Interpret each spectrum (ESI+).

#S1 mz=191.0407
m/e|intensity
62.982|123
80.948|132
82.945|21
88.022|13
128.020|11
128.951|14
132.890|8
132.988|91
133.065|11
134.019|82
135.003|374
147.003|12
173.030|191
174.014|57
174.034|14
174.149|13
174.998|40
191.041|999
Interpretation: Mass differences fit NH3 to 174.014, H2O to 173.030. Eluted at 0.3 min.

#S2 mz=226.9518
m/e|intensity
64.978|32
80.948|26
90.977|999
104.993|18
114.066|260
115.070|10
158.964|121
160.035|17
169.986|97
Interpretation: Reads as inorganic or metal-containing ion. Eluted at 0.3 min.

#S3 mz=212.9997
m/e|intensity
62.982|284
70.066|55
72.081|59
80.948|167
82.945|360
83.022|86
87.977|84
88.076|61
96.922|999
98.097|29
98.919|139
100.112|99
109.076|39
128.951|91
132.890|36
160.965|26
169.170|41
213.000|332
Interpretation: Reads as inorganic or metal-containing ion. Eluted at 0.3 min.

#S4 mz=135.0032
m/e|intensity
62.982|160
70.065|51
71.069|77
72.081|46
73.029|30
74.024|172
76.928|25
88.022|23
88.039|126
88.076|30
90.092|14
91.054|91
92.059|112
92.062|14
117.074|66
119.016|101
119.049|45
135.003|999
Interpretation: No annotation. Eluted at 0.3 min.

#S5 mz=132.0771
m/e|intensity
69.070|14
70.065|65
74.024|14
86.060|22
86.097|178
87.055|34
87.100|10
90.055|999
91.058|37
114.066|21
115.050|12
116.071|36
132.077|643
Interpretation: [M+H]+ of C4H9N3O2, probably Creatine, CN(CC(=O)O)C(=N)N. Likely class: Carboxylic acids and derivatives. Eluted at 0.3 min.
Chance of each structure for C4H9N3O2 [M+H]+: Creatine, CN(CC(=O)O)C(=N)N (0.89) | other (0.11)

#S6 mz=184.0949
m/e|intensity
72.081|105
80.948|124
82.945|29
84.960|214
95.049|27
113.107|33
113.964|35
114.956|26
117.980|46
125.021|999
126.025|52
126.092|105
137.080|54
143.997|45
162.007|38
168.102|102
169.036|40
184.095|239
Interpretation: Peaks explained: 126.092 C7H12NO+, 125.021 C4H6NaO3+, 72.081 C4H10N+. [M+Na]+ of C7H15NO3; a weak lead is Carnitine, C[N+](C)(C)CC(O)CC(=O)O or something close to it. Eluted at 0.3 min.
Chance of each structure for C7H16NO3 [M+Na]+: Carnitine, C[N+](C)(C)CC(O)CC(=O)O (0.44) | other (0.56)

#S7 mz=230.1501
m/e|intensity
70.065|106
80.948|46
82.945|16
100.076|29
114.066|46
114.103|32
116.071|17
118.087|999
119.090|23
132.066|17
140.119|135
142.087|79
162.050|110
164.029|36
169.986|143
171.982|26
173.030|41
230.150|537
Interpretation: Best ion formula, uncertain: C10H20N3O3+. Another ion of the same compound would help confirm this. Eluted at 0.2 min.

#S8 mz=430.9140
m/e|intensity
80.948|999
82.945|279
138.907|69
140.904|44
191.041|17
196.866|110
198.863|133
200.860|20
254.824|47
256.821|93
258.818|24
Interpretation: Reads as inorganic or metal-containing ion. Eluted at 0.2 min.

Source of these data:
Species: Homo sapiens
MS platform: Q Exactive
Material: serum
Study: U19 T1000 Serum Untargeted Metabolomics
